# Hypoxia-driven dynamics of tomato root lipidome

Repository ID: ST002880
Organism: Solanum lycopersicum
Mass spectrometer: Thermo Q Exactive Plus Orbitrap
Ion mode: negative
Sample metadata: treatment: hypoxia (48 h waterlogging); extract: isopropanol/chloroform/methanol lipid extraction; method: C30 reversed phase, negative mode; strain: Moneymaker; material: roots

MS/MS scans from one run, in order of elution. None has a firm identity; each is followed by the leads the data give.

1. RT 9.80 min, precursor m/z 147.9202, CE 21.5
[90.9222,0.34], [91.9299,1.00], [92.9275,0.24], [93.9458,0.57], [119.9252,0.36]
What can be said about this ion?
Likely inorganic or metal-containing ion. (p = 0.80)

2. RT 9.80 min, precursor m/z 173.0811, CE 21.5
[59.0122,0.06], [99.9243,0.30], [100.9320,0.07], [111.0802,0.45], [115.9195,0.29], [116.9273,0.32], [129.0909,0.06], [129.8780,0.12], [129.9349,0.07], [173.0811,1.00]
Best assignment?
Likely inorganic or metal-containing ion. (p = 0.80)

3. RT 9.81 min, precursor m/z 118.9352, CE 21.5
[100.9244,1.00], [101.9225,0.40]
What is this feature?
Likely inorganic or metal-containing ion. This scan alone may not settle the call. (p = 0.78) The spectrum may be mixed.

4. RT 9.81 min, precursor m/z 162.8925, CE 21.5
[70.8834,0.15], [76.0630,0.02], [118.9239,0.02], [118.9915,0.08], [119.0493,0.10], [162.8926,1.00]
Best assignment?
Likely inorganic or metal-containing ion. This scan alone may not settle the call. (p = 0.78) The spectrum may be mixed.

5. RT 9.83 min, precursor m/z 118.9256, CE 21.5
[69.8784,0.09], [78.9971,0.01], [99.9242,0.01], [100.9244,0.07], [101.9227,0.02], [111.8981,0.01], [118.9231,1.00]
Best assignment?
Likely inorganic or metal-containing ion. (p = 0.80)

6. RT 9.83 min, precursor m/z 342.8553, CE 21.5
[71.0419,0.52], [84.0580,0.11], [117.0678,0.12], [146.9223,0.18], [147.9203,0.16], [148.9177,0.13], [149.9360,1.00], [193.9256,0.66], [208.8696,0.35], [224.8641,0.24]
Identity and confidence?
Likely inorganic or metal-containing ion. (p = 0.80)

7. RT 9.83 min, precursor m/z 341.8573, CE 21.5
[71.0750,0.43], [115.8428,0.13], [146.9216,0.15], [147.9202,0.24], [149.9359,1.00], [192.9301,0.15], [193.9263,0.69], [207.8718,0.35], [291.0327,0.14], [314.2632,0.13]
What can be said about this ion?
Likely inorganic or metal-containing ion. (p = 0.80)

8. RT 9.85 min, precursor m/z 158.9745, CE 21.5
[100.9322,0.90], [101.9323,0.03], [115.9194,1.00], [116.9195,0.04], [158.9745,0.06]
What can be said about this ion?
Likely inorganic or metal-containing ion. (p = 0.80)

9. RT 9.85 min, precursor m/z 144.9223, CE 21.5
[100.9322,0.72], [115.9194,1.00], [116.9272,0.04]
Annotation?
Likely inorganic or metal-containing ion. (p = 0.80)

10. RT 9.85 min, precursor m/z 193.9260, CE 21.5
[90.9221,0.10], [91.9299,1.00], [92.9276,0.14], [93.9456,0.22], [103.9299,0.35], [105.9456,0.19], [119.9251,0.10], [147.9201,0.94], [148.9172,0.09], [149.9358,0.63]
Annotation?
Likely inorganic or metal-containing ion. (p = 0.80)

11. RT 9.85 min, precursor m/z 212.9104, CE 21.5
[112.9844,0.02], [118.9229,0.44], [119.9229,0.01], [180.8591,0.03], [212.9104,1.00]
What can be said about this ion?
Likely inorganic or metal-containing ion. (p = 0.80)

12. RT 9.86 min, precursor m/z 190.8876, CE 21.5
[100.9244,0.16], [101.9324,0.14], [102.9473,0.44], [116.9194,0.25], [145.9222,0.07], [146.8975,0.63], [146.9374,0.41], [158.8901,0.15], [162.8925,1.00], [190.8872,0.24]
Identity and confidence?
Likely inorganic or metal-containing ion. (p = 0.80) The spectrum may be mixed.

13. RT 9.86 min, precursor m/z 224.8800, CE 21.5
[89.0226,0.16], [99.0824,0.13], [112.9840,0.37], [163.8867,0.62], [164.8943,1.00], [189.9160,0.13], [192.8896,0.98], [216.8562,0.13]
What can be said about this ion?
Likely inorganic or metal-containing ion. (p = 0.80)

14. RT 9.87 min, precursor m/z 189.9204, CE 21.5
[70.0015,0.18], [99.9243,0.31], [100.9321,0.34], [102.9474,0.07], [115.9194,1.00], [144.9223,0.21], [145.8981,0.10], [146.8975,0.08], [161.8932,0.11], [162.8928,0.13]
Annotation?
Likely inorganic or metal-containing ion. (p = 0.80)

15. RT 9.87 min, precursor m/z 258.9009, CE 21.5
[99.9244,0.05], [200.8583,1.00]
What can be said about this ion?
Likely inorganic or metal-containing ion. This scan alone may not settle the call. (p = 0.78)

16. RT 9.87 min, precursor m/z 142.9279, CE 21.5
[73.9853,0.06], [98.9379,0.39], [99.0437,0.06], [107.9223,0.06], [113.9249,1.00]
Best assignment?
Likely inorganic or metal-containing ion. (p = 0.65)

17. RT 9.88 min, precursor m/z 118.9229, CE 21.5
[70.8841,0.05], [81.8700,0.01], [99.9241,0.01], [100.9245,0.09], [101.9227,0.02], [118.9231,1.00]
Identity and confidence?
Likely inorganic or metal-containing ion. (p = 0.80) The spectrum may be mixed.

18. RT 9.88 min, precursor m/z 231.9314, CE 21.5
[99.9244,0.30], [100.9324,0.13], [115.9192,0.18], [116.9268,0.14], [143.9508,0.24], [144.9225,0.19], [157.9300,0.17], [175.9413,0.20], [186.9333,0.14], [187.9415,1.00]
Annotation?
Likely inorganic or metal-containing ion. (p = 0.80)

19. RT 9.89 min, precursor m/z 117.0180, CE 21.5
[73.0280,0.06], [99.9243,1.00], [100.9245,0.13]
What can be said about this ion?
Likely inorganic or metal-containing ion. (p = 0.80) The spectrum may be mixed.

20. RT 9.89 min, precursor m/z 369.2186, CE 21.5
[71.0773,0.75], [112.9849,0.14], [137.0226,0.18], [184.8659,0.15], [201.9594,0.16], [233.1654,0.57] C14H21N2O-, [295.1809,1.00] C19H23N2O-
Best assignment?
Best ion formula, uncertain: C22H29N2O3-. This scan alone may not settle the call. (p = 0.77)

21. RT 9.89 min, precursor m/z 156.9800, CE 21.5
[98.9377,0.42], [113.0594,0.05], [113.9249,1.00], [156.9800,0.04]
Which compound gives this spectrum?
Likely inorganic or metal-containing ion. (p = 0.80)

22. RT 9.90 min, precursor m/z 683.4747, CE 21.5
[75.9432,0.04], [111.0800,0.05], [125.0960,0.06], [173.0807,0.06], [229.1067,0.04], [417.2138,0.10] C20H33O9-, [499.3649,0.04] C28H51O7-, [513.3810,0.09] C29H53O7-, [527.3956,0.07] C30H55O7-, [683.4744,1.00] C38H67O10- (precursor)
What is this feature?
Best ion formula, uncertain: C38H67O10-.

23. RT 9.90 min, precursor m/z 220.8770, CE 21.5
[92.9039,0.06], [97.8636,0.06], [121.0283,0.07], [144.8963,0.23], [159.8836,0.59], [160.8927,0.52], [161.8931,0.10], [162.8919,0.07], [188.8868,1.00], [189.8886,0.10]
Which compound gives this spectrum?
Likely inorganic or metal-containing ion. (p = 0.80)

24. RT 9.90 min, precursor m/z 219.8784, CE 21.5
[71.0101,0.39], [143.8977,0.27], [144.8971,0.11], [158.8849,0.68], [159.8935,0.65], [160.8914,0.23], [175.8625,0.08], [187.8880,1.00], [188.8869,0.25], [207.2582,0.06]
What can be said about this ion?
Likely inorganic or metal-containing ion. (p = 0.80)

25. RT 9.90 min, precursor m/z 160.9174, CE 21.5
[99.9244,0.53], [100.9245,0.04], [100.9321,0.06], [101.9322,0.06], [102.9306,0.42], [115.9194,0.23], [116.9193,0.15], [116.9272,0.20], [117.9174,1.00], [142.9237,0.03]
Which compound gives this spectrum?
Likely inorganic or metal-containing ion. (p = 0.80) The spectrum may be mixed.

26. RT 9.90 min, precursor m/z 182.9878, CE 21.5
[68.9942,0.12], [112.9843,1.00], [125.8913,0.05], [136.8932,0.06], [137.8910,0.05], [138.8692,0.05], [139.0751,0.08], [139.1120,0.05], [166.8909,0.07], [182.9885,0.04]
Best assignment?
Likely inorganic or metal-containing ion. (p = 0.80)

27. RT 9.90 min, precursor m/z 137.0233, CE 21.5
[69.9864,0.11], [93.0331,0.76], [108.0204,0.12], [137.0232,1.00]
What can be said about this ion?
Likely inorganic or metal-containing ion. This scan alone may not settle the call. (p = 0.78) The spectrum may be mixed.

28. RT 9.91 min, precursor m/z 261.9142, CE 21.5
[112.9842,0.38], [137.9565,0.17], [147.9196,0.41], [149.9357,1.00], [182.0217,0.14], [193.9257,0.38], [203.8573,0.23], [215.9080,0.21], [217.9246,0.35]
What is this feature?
Likely inorganic or metal-containing ion. (p = 0.80)

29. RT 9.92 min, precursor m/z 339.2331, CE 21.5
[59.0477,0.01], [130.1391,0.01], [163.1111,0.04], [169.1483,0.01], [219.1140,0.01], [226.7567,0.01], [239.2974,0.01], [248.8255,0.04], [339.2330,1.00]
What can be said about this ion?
The ion is C23H31O2-. This scan alone may not settle the call.

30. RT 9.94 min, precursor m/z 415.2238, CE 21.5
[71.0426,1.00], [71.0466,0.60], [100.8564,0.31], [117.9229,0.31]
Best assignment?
Best ion formula, uncertain: C23H31N2O5-. Much of the strong signal is not assigned to this ion.

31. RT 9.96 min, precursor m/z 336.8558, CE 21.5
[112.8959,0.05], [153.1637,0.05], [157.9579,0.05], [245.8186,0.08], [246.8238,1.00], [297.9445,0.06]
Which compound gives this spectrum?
Likely inorganic or metal-containing ion. (p = 0.65)

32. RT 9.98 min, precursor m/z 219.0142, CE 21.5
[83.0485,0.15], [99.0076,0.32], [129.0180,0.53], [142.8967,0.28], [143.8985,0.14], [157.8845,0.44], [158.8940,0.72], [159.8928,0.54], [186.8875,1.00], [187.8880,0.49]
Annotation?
Likely inorganic or metal-containing ion. (p = 0.80)

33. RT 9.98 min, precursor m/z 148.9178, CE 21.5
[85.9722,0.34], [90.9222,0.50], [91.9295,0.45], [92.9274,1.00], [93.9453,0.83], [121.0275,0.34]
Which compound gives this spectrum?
Likely inorganic or metal-containing ion. (p = 0.80)

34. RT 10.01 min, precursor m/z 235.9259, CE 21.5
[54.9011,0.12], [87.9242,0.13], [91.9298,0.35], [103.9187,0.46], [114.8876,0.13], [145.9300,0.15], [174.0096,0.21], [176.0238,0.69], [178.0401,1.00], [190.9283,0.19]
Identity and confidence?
Likely inorganic or metal-containing ion. This scan alone may not settle the call. (p = 0.78)
